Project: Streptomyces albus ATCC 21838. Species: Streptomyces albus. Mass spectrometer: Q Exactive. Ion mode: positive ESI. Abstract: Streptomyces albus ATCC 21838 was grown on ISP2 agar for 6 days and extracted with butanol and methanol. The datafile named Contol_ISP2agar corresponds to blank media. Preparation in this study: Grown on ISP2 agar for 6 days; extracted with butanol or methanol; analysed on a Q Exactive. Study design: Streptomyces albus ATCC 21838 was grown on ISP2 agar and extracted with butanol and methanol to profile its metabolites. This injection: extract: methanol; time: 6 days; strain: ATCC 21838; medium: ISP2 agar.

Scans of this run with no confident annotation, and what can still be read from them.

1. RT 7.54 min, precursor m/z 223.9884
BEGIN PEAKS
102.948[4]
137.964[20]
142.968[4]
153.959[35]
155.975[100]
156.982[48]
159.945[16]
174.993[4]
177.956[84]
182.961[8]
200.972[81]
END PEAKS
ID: Reads as inorganic or metal-containing ion.

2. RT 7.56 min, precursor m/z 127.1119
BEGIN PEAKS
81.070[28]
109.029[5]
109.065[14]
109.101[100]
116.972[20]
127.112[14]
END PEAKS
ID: Fragments with one fitting formula: 109.101 C8H13+, 81.070 C6H9+. No formula scored well. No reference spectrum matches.

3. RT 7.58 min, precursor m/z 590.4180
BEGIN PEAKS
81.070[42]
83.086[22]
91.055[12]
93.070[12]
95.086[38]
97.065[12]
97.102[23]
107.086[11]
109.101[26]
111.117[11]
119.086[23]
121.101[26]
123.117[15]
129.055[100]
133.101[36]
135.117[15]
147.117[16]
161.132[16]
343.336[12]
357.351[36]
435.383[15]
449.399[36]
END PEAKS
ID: Fragments with one fitting formula: 161.132 C12H17+, 147.117 C11H15+, 135.117 C10H15+, 133.101 C10H13+, 123.117 C9H15+, 121.101 C9H13+, 119.086 C9H11+, 111.117 C8H15+, 109.101 C8H13+, 107.086 C8H11+, 97.102 C7H13+, 97.065 C6H9O+, 95.086 C7H11+, 93.070 C7H9+, 91.055 C7H7+, 83.086 C6H11+, 81.070 C6H9+. No formula scored well. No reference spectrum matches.

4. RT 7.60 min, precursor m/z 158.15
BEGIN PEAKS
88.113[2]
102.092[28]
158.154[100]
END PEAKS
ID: No formula scored well. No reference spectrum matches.

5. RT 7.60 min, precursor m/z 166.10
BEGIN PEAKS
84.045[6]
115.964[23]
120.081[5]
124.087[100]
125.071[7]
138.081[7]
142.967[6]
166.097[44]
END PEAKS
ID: Fragments with one fitting formula: 84.045 C4H6NO+. No formula scored well. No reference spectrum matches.

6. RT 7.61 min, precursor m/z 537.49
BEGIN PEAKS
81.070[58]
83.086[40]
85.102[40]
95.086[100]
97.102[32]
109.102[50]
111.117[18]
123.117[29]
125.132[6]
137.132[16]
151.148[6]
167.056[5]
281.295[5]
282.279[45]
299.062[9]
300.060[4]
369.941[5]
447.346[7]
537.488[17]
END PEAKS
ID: Fragments with one fitting formula: 151.148 C11H19+, 137.132 C10H17+, 125.132 C9H17+, 123.117 C9H15+, 111.117 C8H15+, 109.102 C8H13+, 97.102 C7H13+, 95.086 C7H11+, 85.102 C6H13+, 83.086 C6H11+, 81.070 C6H9+. No formula scored well. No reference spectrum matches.

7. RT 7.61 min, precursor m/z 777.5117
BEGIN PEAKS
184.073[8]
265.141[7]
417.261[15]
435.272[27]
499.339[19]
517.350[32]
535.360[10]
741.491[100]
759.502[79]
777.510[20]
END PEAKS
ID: No formula scored well. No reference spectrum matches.

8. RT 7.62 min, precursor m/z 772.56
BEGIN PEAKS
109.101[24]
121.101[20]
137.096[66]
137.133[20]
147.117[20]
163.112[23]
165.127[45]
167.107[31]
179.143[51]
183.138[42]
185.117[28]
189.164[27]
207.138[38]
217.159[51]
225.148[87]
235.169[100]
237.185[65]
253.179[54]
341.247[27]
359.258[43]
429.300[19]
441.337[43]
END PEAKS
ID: Fragments with one fitting formula: 147.117 C11H15+, 137.133 C10H17+, 121.101 C9H13+, 109.101 C8H13+. No formula scored well. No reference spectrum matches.

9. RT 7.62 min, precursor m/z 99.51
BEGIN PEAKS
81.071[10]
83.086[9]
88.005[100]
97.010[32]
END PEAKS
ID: No formula scored well. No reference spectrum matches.

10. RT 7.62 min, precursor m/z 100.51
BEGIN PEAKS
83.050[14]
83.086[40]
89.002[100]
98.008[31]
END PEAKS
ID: No formula scored well. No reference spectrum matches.

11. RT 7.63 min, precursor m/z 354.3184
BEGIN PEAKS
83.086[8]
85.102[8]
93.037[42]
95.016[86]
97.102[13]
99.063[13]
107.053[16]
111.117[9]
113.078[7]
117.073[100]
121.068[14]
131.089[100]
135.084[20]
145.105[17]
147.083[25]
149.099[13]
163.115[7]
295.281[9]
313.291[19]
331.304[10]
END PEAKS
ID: Fragments with one fitting formula: 111.117 C8H15+, 97.102 C7H13+, 85.102 C6H13+, 83.086 C6H11+. No formula scored well. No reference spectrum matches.

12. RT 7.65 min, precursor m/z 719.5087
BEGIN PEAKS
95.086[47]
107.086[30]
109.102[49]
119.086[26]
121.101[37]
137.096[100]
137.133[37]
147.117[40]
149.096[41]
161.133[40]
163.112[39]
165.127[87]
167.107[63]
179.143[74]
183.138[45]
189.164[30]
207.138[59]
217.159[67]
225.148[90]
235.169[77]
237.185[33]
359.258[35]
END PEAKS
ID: Fragments with one fitting formula: 161.133 C12H17+, 147.117 C11H15+, 137.133 C10H17+, 121.101 C9H13+, 119.086 C9H11+, 109.102 C8H13+, 107.086 C8H11+, 95.086 C7H11+. No formula scored well. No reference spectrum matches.

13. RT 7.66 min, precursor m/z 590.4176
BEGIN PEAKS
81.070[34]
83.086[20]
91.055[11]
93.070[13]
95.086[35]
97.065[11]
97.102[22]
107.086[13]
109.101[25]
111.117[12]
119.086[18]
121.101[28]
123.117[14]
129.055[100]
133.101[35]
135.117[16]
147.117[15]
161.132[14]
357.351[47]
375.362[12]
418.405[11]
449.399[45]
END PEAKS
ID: Fragments with one fitting formula: 161.132 C12H17+, 147.117 C11H15+, 135.117 C10H15+, 133.101 C10H13+, 129.055 C6H9O3+, 123.117 C9H15+, 121.101 C9H13+, 119.086 C9H11+, 111.117 C8H15+, 109.101 C8H13+, 107.086 C8H11+, 97.102 C7H13+, 97.065 C6H9O+, 95.086 C7H11+, 93.070 C7H9+, 91.055 C7H7+, 83.086 C6H11+, 81.070 C6H9+. No formula scored well. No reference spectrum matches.

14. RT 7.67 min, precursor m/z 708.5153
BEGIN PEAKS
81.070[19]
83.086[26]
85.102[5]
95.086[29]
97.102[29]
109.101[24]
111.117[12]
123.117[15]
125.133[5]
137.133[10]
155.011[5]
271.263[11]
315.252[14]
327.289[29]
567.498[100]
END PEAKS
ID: Fragments with one fitting formula: 137.133 C10H17+, 125.133 C9H17+, 123.117 C9H15+, 111.117 C8H15+, 109.101 C8H13+, 97.102 C7H13+, 95.086 C7H11+, 85.102 C6H13+, 83.086 C6H11+, 81.070 C6H9+. No formula scored well. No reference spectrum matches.

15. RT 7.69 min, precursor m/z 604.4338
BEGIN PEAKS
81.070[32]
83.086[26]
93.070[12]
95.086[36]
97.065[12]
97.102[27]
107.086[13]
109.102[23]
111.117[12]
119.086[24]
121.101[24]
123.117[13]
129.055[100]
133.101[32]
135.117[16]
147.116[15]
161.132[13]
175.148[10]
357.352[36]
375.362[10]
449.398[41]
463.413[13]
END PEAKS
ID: Fragments with one fitting formula: 161.132 C12H17+, 135.117 C10H15+, 133.101 C10H13+, 123.117 C9H15+, 121.101 C9H13+, 119.086 C9H11+, 111.117 C8H15+, 109.102 C8H13+, 107.086 C8H11+, 97.102 C7H13+, 97.065 C6H9O+, 95.086 C7H11+, 93.070 C7H9+, 83.086 C6H11+, 81.070 C6H9+. No formula scored well. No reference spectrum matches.
